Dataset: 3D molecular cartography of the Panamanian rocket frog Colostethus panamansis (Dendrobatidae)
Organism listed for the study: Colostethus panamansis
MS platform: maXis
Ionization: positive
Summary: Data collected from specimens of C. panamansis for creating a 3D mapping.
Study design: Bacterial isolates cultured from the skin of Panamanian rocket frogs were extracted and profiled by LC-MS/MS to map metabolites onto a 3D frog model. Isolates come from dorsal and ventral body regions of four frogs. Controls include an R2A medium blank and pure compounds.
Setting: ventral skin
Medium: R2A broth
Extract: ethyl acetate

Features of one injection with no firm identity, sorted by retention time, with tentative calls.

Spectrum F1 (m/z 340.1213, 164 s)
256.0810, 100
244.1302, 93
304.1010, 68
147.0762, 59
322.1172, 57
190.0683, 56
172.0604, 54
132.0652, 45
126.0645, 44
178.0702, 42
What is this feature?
Precursor loses 2 H2O to 304.1010, C6H10O5 to 178.0702. Small ions: 132.0652 C5H10NO3+.

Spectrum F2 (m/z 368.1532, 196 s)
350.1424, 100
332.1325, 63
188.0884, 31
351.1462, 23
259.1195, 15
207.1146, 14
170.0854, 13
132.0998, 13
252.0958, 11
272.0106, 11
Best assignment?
Precursor loses H2O to 350.1424, 2 H2O to 332.1325, C6H12O6 to 188.0884.

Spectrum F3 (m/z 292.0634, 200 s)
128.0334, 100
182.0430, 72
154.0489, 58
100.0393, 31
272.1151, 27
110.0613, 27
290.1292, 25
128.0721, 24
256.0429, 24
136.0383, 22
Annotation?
Precursor loses 2 H2O to 256.0429. Ranked ion formulas (unconfirmed): C14H14NO4S+ (score 0.38, explains 79%).

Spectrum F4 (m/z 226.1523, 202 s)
209.1271, 100 C11H17N2O2+
125.0697, 78 C6H9N2O+
154.0746, 51
181.1321, 32 C10H17N2O+
226.1551, 16 precursor
210.1316, 16
119.0497, 9 C8H7O+
112.0767, 7 C6H10NO+
202.9664, 7
137.1073, 7 C8H13N2+
Identity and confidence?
Likely formula C11H19N3O2 ([M+H]+, ion C11H20N3O2+). Confidence 0.80.

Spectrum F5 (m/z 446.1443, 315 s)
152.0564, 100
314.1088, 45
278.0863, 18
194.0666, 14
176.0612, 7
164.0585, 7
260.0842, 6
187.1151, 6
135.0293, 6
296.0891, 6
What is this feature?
No annotation.

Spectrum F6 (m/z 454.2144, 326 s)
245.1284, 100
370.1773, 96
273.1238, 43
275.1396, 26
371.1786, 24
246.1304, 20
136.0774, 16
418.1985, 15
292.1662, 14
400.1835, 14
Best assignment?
Precursor loses 3 H2O to 400.1835.

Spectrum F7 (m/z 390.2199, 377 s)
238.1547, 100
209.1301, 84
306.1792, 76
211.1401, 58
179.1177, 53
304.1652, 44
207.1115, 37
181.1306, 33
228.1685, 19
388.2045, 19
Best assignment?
Precursor loses C6H10O5 to 228.1685.

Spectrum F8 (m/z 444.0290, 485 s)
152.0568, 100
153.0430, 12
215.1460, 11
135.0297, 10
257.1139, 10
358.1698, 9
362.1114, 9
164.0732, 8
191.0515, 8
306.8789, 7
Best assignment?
Best ion formula, uncertain: C10H16N5O11P2+. Confidence 0.88.
Chance of each structure for C10H15N5O11P2 [M+H]+: Guanosine diphosphate, Nc1nc(=O)c2ncn(C3OC(COP(=O)(O)OP(=O)(O)O)C(O)C3O)c2[nH]1 (0.26); none of these (0.74)

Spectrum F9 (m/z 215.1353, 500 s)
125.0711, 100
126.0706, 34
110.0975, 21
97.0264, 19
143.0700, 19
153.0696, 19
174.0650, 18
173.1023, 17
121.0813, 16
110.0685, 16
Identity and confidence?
Small ions: 110.0975 C7H12N+.

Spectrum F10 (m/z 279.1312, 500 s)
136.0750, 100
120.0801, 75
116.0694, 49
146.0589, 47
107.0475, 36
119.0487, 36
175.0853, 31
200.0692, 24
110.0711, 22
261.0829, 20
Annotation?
Small ions: 116.0694 C5H10NO2+.

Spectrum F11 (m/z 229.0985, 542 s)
181.0970, 100 C9H13N2O2+
125.0702, 35 C6H9N2O+
182.1013, 13
153.1020, 13 C8H13N2O+
183.0985, 3
126.0741, 2
What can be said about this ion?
[M+H]+ of C10H16N2O2S; a weak lead is cyclo(methionylpropyl), CSCCC1NC(=O)C2CCCN2C1=O or something close to it. Confidence 0.60.
Chance of each structure for C10H16N2O2S [M+H]+: cyclo(methionylpropyl), CSCCC1NC(=O)C2CCCN2C1=O (0.60); none of these (0.40)

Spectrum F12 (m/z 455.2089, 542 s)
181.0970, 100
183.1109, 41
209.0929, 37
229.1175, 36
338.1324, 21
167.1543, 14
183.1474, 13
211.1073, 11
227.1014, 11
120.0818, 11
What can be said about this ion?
Not annotated.

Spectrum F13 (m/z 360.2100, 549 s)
201.1221, 100 C9H17N2O3+
249.0807, 25
202.1237, 25
209.0556, 20
155.1188, 19 C8H15N2O+
156.0974, 14
227.0694, 11
138.0529, 9
138.0931, 9 C8H12NO+
192.0643, 8 C10H10NO3+
Best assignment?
Best ion formula, uncertain: C16H30N3O6+. The call may need more than this one scan. Confidence 0.64.
Chance of each structure for C16H29N3O6 [M+H]+: Leu-Leu-Asp, CC(C)CC(N)C(=O)NC(CC(C)C)C(=O)NC(CC(=O)O)C(=O)O (0.06); Ile-Ile-Asp, CCC(C)C(N)C(=O)NC(C(=O)NC(CC(=O)O)C(=O)O)C(C)CC (0.06); Leu-Ile-Asp, CCC(C)C(NC(=O)C(N)CC(C)C)C(=O)NC(CC(=O)O)C(=O)O (0.05); Ile-Leu-Asp, CCC(C)C(N)C(=O)NC(CC(C)C)C(=O)NC(CC(=O)O)C(=O)O (0.05); none of these (0.78)

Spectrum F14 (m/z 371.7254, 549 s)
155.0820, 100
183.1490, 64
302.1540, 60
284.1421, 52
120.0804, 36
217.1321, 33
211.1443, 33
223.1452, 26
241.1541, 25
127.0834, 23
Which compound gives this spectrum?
Not annotated.

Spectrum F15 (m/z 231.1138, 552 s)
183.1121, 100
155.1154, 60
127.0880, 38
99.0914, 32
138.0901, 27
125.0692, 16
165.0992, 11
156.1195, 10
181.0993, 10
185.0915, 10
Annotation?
Precursor loses CH4S to 183.1121. Small ions: 99.0914 C5H11N2+.
